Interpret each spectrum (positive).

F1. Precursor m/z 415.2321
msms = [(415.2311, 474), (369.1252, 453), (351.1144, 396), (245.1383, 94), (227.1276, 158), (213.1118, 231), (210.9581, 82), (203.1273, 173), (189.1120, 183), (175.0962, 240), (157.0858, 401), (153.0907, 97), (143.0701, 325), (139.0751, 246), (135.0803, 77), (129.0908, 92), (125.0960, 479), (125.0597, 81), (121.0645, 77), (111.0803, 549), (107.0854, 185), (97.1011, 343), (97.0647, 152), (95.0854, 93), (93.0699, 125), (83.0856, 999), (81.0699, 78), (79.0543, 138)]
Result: Ion formula probably C21H35O8+. May be an in-source fragment. tR 4.7 min.
Peak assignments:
79.0543 C6H7+
81.0699 C6H9+
83.0856 C6H11+
93.0699 C7H9+
95.0854 C7H11+
97.0647 C6H9O+
97.1011 C7H13+
107.0854 C8H11+
111.0803 C7H11O+
121.0645 C8H9O+
125.0597 C7H9O2+
129.0908 C7H13O2+
139.0751 C8H11O2+
143.0701 C7H11O3+
153.0907 C9H13O2+
157.0858 C8H13O3+
175.0962 C8H15O4+
189.1120 C9H17O4+
203.1273 C10H19O4+
213.1118 C11H17O4+
227.1276 C12H19O4+ (loss of C9H16O4)
245.1383 C12H21O5+ (loss of C9H14O3)
415.2311 C21H35O8+ precursor

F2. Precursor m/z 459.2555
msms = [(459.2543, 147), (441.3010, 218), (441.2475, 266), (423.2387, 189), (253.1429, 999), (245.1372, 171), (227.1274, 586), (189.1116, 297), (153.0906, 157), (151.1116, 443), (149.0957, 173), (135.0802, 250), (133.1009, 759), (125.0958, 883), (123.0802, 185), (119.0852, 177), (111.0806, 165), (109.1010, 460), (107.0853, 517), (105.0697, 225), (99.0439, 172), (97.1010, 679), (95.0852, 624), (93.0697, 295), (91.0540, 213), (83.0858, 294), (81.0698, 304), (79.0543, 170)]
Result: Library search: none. Tentative formulas, best first: C27H39O4S+, score 0.65. Assuming C27H39O4S+: fragment formulas: 253.1429 C14H21O4+, 227.1274 C12H19O4+, 189.1116 C9H17O4+, 153.0906 C9H13O2+, 151.1116 C10H15O+, 149.0957 C10H13O+, 133.1009 C10H13+, 123.0802 C8H11O+, 119.0852 C9H11+, 111.0806 C7H11O+, 109.1010 C8H13+, 107.0853 C8H11+, 105.0697 C8H9+, 99.0439 C5H7O2+, 97.1010 C7H13+, 95.0852 C7H11+, 93.0697 C7H9+, 91.0540 C7H7+, 83.0858 C6H11+, 81.0698 C6H9+, 79.0543 C6H7+. tR 4.7 min.

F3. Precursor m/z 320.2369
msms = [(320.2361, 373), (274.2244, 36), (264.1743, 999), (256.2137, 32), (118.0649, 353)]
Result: Likely formula C23H29N ([M+H]+, ion C23H30N+). Class: Indoles and derivatives. tR 4.7 min.
Peak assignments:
118.0649 C8H8N+
264.1743 C19H22N+ (loss of C4H8)
320.2361 C23H30N+ precursor
Ranked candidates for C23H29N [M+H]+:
CC(C)(C)c1ccc(CCCCCc2c[nH]c3ccccc23)cc1 (in silico) 14%
other 86%

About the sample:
Study organism: Homo sapiens
Instrument: Q Exactive
Extract: ethanol
Setting: house
Material: surface swab
Title: Homechem LCMS data
